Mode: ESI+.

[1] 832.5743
832.573:100[precursor] 146.980:59[C2H5NaO4P+] 830.560:35 652.593:28 649.504:27 651.529:20 775.517:17[C43H77NaO8P+ loss of C3H7N] 469.268:15[C25H42O6P+] 625.515:15[C41H69O4+] 647.496:14
What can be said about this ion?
Tentatively the lipid PC O-38:5;O (C46H84NO8P, [M+Na]+). A better scan would help confirm this. It comes off at 17.6 min. Energy setting: 20.

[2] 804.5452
804.544:100[precursor] 621.482:48 146.981:39 184.072:32[C5H15NO4P+] 622.485:17 745.474:10[C43H70O8P+ loss of C3H9N] 86.096:9[C5H12N+] 599.498:9[C39H67O4+] 623.493:8 313.269:8
Best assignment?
Tentatively the lipid PC 38:7 (C46H78NO8P, [M+H]+). It comes off at 17.6 min. Energy setting: 20.

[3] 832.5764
146.980:100[C2H5NaO4P+] 832.574:76[precursor] 184.072:57 830.557:56 652.591:35 650.577:25 649.511:17 647.497:17 651.522:16 776.582:11
Which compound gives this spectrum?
Tentatively the lipid PC O-38:5;O (C46H84NO8P, [M+Na]+). A better scan would help confirm this. It comes off at 17.6 min. Energy setting: 20.

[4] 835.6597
835.661:100[precursor] 652.595:85[C42H79NNaO2+] 146.981:68[C2H5NaO4P+] 184.071:61 776.587:32[C44H84NNaO6P+ loss of C3H9N] 651.527:28 833.580:26 653.592:19 777.584:17[C43H83N2NaO6P+ loss of C4H10] 774.574:16
Identity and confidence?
Ion formula probably C47H93N2NaO6P+. A better scan would help confirm this. It comes off at 17.6 min. Energy setting: 20.

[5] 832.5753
832.575:100[precursor] 146.981:89[C2H5NaO4P+] 649.511:54 650.514:46 830.554:44 652.594:39[C42H79NNaO2+] 184.070:38 648.498:35 650.578:33 629.543:29[C39H74NaO4+]
What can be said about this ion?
Ion formula probably C46H84NNaO8P+. Class: Glycerophospholipids. It comes off at 17.6 min. Energy setting: 20.

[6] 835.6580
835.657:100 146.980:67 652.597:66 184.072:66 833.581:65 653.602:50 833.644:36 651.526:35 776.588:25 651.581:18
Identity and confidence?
Ion formula probably C47H93N2NaO6P+. It comes off at 17.6 min. Energy setting: 20.

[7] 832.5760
832.573:100[precursor] 146.980:85[C2H5NaO4P+] 652.594:69[C42H79NNaO2+] 647.497:62 184.073:59 649.515:50[C43H69O4+] 830.560:45 651.524:40 650.517:27 652.530:26
Best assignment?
Tentatively the lipid PC O-38:5;O (C46H84NO8P, [M+Na]+). A better scan would help confirm this. It comes off at 17.6 min. Energy setting: 20.

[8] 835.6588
652.597:100 835.661:93[precursor] 146.981:77[C2H5NaO4P+] 184.072:42 833.644:31 833.582:29 655.616:28 653.596:27 777.595:24 650.577:23
Which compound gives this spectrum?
Ion formula probably C47H93N2NaO6P+. The spectrum may be mixed. It comes off at 17.6 min. Energy setting: 20.

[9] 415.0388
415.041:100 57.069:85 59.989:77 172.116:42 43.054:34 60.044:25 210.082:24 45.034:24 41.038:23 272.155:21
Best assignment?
By mass alone: 60.044 C2H6NO+, 57.069 C4H9+, 43.054 C3H7+, 41.038 C3H5+. It comes off at 17.6 min. Energy setting: 20.

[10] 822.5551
184.072:100[C5H15NO4P+] 637.476:67 822.558:64[precursor] 820.537:53 639.490:49[C34H72O8P+] 146.980:47 638.478:36[C41H67O3P+•] 641.503:26 804.542:23 652.591:18
Best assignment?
Tentatively the lipid PC 38:6;O (C46H80NO9P, [M+H]+). It comes off at 17.6 min. Energy setting: 20.

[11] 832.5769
146.981:100[C2H5NaO4P+] 832.578:62[precursor] 652.593:50 830.561:40 651.522:27 649.514:23 647.500:21[C43H67O4+] 776.590:20 184.072:19 650.579:17
Which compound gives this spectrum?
Tentatively the lipid PC O-38:5;O (C46H84NO8P, [M+Na]+). A better scan would help confirm this. It comes off at 17.6 min. Energy setting: 20.

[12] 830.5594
146.980:100[C2H5NaO4P+] 649.509:63 830.564:49[precursor] 184.070:37 647.494:27 125.001:24 627.531:18[C41H71O4+] 107.084:18[C8H11+] 489.235:14[C25H39NaO6P+] 57.070:13[C4H9+]
Best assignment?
Tentatively the lipid PC 38:5 (C46H82NO8P, [M+Na]+). This spectrum alone may not be enough to confirm it. It comes off at 17.6 min. Energy setting: 20.

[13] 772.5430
184.072:100[C5H15NO4P+] 772.544:18[precursor] 146.978:8 185.075:7 760.577:5 86.096:4 770.586:3 758.562:3 117.070:3 734.567:3
Annotation?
Probably PC 34:3;O, C42H78NO9P, as [M+H]+. It comes off at 17.6 min. Energy setting: 20.

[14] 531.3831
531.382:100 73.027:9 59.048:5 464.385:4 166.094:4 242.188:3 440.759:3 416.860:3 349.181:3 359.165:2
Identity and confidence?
By mass alone: 73.027 C3H5O2+, 59.048 C3H7O+. It comes off at 17.6 min. Energy setting: 20.

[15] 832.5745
146.981:100[C2H5NaO4P+] 832.577:82[precursor] 652.597:57 830.561:55 184.073:45 650.580:26 651.524:25 625.510:20 808.568:17 650.510:16
Which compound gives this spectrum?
Tentatively the lipid PC O-38:5;O (C46H84NO8P, [M+Na]+). A better scan would help confirm this. It comes off at 17.6 min. Energy setting: 20.

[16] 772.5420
184.072:100[C5H15NO4P+] 758.560:9 772.544:8[precursor] 185.075:8 756.549:7 86.096:7[C5H12N+] 754.528:7 770.567:6 761.585:5 146.979:5
Annotation?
Probably PC 34:3;O, C42H78NO9P, as [M+H]+. It comes off at 17.7 min. Energy setting: 20.

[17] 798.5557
184.072:100[C5H15NO4P+] 780.547:10[C44H79NO8P+ loss of H2O] 782.561:8 146.980:7 796.537:6 798.560:6[precursor] 781.553:5 758.566:4 614.475:3 783.568:3
What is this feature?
Probably PC 36:4;O, C44H80NO9P, as [M+H]+. It comes off at 17.7 min. Energy setting: 20.

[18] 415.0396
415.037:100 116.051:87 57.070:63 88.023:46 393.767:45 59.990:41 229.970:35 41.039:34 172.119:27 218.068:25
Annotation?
Unknown. It comes off at 17.7 min. Energy setting: 20.

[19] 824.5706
184.072:100[C5H15NO4P+] 824.568:37[precursor] 146.980:26 639.495:26[C41H67O5+] 822.552:25 806.556:21 808.578:16 641.506:14[C34H74O8P+] 185.074:13 642.516:11[C37H73NO5P+]
Identity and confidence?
Ion formula probably C46H83NO9P+. Class: Glycerophospholipids. A better scan would help confirm this. It comes off at 17.7 min. Energy setting: 20.

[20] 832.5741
146.980:100[C2H5NaO4P+] 832.577:79[precursor] 652.595:67[C42H79NNaO2+] 830.557:38 651.527:23 648.500:22 650.515:22 629.547:21[C41H73O4+] 184.072:21 647.502:20
Which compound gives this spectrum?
Tentatively the lipid PC O-38:5;O (C46H84NO8P, [M+Na]+). It comes off at 17.7 min. Energy setting: 20.

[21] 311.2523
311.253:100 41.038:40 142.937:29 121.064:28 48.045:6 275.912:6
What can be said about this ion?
By mass alone: 41.038 C3H5+. It comes off at 17.7 min. Energy setting: 20.

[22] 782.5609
184.072:100[C5H15NO4P+] 782.560:27[precursor] 146.980:17 780.547:16 124.999:6[C2H6O4P+] 599.493:5 575.503:4 185.075:4 597.479:4
Best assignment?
Ion formula probably C44H81NO8P+. Class: Glycerophospholipids. It comes off at 17.7 min. Energy setting: 20.

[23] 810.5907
184.072:100[C5H15NO4P+] 808.575:21 146.981:17 810.595:12[precursor] 185.076:8 626.577:5 124.998:5 782.557:3 804.545:3
Identity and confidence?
C46H85NO8P+; most likely C46H84NO8P as [M+H]+. No structure assigned. Class: Glycerophospholipids. A better scan would help confirm this. It comes off at 17.7 min. Energy setting: 20.

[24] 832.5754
146.980:100[C2H5NaO4P+] 832.574:94[precursor] 184.072:54 652.592:53 830.561:50 647.497:31 649.511:28 651.513:17 650.579:17 650.512:15
What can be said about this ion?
Tentatively the lipid PC O-38:5;O (C46H84NO8P, [M+Na]+). A better scan would help confirm this. It comes off at 17.7 min. Energy setting: 20.

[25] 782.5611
184.072:100[C5H15NO4P+] 782.563:25[precursor] 146.980:21 780.544:9 124.999:9[C2H6O4P+] 597.478:6 185.075:5 599.491:5 575.503:3 598.485:3
Identity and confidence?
Ion formula probably C44H81NO8P+. Class: Glycerophospholipids. It comes off at 17.7 min. Energy setting: 20.

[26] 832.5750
146.982:100[C2H5NaO4P+] 832.574:97[precursor] 652.594:96[C42H79NNaO2+] 830.559:54 649.510:50 184.072:40 776.589:30 651.518:27 775.520:19[C43H77NaO8P+ loss of C3H7N] 650.580:18
Annotation?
Tentatively the lipid PC 38:4 (C46H84NO8P, [M+Na]+). A better scan would help confirm this. It comes off at 17.7 min. Energy setting: 20.

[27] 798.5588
184.072:100[C5H15NO4P+] 780.545:14 185.074:7 124.998:7[C2H6O4P+] 798.556:6[precursor] 781.546:6 796.526:6 146.981:6 783.555:6 782.556:5
What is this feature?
Probably PC 36:4;O, C44H80NO9P, as [M+H]+. It comes off at 17.7 min. Energy setting: 20.

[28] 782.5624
184.072:100[C5H15NO4P+] 782.563:44[precursor] 146.981:17 780.545:15 185.075:5 577.513:4 575.499:4 598.483:3 721.475:3
Identity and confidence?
Ion formula probably C44H81NO8P+. Class: Glycerophospholipids. It comes off at 17.7 min. Energy setting: 20.

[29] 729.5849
184.072:100[C5H15NO4P+] 124.999:8[C2H6O4P+] 729.590:5[precursor] 727.566:5
Best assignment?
C41H82N2O6P+; most likely C41H81N2O6P as [M+H]+. No structure assigned. Class: Sphingolipids. It comes off at 17.7 min. Energy setting: 20.

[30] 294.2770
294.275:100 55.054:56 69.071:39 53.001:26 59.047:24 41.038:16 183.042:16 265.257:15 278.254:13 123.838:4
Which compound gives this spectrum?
By mass alone: 55.054 C4H7+, 41.038 C3H5+. It comes off at 17.7 min. Energy setting: 20.

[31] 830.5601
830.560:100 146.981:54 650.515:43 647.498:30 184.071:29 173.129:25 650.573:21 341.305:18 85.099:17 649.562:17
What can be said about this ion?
Unknown. It comes off at 17.7 min. Energy setting: 20.

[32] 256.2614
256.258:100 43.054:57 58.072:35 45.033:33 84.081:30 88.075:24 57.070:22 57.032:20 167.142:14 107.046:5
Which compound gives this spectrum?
By mass alone: 88.075 C4H10NO+, 45.033 C2H5O+, 43.054 C3H7+. It comes off at 17.7 min. Energy setting: 20.

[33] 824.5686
184.073:100 824.567:39[precursor] 146.981:31[C2H5NaO4P+] 822.552:31 639.495:30[C41H67O5+] 641.508:25 640.493:17[C41H69O3P+•] 642.509:17 640.588:14 822.510:14
Best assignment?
Ion formula probably C44H84NNaO9P+. Another ion of the same compound would help confirm this. It comes off at 17.7 min. Energy setting: 20.

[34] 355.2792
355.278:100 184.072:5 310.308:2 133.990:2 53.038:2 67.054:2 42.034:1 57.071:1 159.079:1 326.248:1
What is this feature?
By mass alone: 53.038 C4H5+, 42.034 C2H4N+. It comes off at 17.7 min. Energy setting: 20.

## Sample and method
Species: Homo sapiens
MS platform: Bruker TIMS tof MS
Material: urine
Extract: FASP residue (concentrate)
Run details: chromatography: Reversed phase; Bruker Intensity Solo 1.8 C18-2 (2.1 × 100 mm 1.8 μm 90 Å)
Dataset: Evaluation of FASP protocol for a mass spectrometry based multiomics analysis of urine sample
